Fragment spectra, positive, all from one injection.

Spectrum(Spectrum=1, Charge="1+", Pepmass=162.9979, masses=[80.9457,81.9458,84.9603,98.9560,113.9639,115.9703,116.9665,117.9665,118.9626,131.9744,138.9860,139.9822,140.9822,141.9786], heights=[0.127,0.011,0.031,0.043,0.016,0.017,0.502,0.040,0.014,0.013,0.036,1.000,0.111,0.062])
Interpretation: Likely inorganic or metal-containing ion. Estimated probability 0.80. Retention 2.3 min.

Spectrum(Spectrum=2, Charge="1+", Pepmass=320.1216, masses=[84.0821,102.0925,123.1185,129.0543,188.0819,214.0621,232.0693,303.0954,304.1027,320.1216], heights=[0.005,0.005,0.006,0.016,0.013,0.020,0.030,0.048,0.006,1.000], ion=["C5H10N+","C5H12NO+","C9H15+","","","C11H8N3O2+","C9H11N3NaO3+ (C4H8O2 lost)","C13H16N2NaO5+ (NH3 lost)","","C13H19N3NaO5+ (precursor)"])
Interpretation: C13H19N3NaO5+; most likely C13H19N3O5 as [M+Na]+. No structure assigned. Estimated probability 0.90. Retention 2.2 min.

Spectrum(Spectrum=3, Charge="1+", Pepmass=217.1071, masses=[83.0506,84.9608,85.0659,89.0250,89.0613,101.0602,111.0444,112.0491,123.0930,127.0768,129.0549,132.1708,155.0703,156.0741,172.9552,173.0810,174.0871,190.1004,190.9548,193.9505,194.9436,195.9463,199.0994,201.0681,203.1455,207.0689,212.9577,217.1065], heights=[0.133,0.047,0.022,0.024,0.083,0.169,0.567,0.017,0.018,0.039,0.212,0.018,0.849,0.102,0.061,0.863,0.096,0.022,0.047,0.069,0.622,0.091,0.100,0.034,0.029,0.034,0.072,1.000], ion=["C5H7O+","","","","C4H9O2+","C5H9O2+","C6H7O2+","","","C7H11O2+ (C3H6O3 lost)","C6H9O3+ (C4H8O2 lost)","","","","","C8H13O4+ (C2H4O lost)","","","","","","","","","","","","C10H17O5+ (precursor)"])
Interpretation: Tentatively Lactone G (AA-DEG), O=C1CCCCC(=O)OCCOCCO1 or a related isomer (C10H16O5, [M+H]+). Estimated probability 0.59. Retention 2.3 min.
Candidates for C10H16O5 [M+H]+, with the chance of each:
- Lactone G (AA-DEG), O=C1CCCCC(=O)OCCOCCO1, p=0.45
- none of these, p=0.55

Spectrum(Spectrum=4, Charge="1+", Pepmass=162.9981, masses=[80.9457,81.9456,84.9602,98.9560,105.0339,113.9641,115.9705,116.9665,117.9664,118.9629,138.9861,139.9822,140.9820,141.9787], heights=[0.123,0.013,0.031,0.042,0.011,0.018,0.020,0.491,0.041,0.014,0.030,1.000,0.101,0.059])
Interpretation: Likely inorganic or metal-containing ion. Estimated probability 0.80. Retention 2.2 min.

Spectrum(Spectrum=5, Charge="1+", Pepmass=336.1429, masses=[145.0756,188.0794,214.0586,215.0622,293.1414,319.1167,320.1247,336.1429], heights=[0.016,0.020,0.114,0.012,0.006,0.036,0.007,1.000], ion=["","C8H11N3NaO+","C9H9N3NaO2+","","C15H18N4NaO+ (HNCO lost)","C16H16N4NaO2+ (NH3 lost)","","C16H19N5NaO2+ (precursor)"])
Interpretation: C16H19N5NaO2+; most likely C16H19N5O2 as [M+Na]+. No structure assigned. Estimated probability 0.82. Retention 2.2 min.

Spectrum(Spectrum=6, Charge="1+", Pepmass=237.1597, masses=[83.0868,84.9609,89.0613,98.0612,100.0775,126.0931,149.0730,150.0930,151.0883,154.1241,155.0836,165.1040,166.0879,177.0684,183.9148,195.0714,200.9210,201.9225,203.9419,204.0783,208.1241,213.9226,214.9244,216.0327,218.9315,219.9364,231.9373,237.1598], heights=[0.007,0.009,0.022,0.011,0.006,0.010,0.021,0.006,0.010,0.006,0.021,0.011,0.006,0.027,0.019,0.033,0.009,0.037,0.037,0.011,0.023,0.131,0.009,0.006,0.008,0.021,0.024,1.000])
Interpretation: Ion formula probably C13H21N2O2+. Retention 2.2 min.

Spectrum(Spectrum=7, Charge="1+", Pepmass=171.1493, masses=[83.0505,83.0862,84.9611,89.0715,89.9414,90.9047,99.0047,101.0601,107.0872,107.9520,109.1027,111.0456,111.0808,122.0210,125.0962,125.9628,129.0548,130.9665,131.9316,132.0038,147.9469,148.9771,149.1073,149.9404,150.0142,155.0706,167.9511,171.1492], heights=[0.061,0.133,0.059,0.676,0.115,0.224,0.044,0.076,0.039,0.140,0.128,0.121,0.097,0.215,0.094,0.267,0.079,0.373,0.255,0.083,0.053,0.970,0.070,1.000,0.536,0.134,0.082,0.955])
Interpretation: Ion formula probably C9H19N2O+. The call may need more than this one scan. Some main peaks are unassigned, so the spectrum may be mixed. Retention 2.2 min.

Spectrum(Spectrum=8, Charge="1+", Pepmass=358.2433, masses=[87.0446,89.0602,90.0635,103.0757,104.0790,133.0860,134.0893,147.1015,148.1048,167.1182,177.1121,178.1154,191.1274,209.1378,221.1381,253.1647,297.1907,341.2167,342.2203,358.2423], heights=[0.022,0.749,0.036,1.000,0.066,0.534,0.049,0.416,0.037,0.025,0.162,0.017,0.019,0.011,0.026,0.032,0.027,0.370,0.086,0.022], ion=["","C4H9O2+","","C5H11O2+ (*CCOCCOC)","","C6H13O3+","","C7H15O3+ (*CCOCCOCCOC)","","","C8H17O4+","","","","","","","C15H33O8+ (NH3 lost)","","C15H36NO8+ (precursor)"])
Interpretation: Likely COCCOCCOCCOCCOCCOCCOCCO (C15H32O8, [M+NH4]+). Class: Organooxygen compounds. Estimated probability 0.76. Retention 2.3 min.
Candidates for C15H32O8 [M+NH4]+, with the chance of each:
- COCCOCCOCCOCCOCCOCCOCCO, p=0.76
- none of these, p=0.24

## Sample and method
Organism: Homo sapiens
Instrument: Q Exactive
Preparation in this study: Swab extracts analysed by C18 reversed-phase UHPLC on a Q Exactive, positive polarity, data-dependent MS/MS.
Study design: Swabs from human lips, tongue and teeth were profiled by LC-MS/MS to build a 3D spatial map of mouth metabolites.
Material: mouth swab
Method: C18 RP-UHPLC, Q Exactive, positive mode
Project: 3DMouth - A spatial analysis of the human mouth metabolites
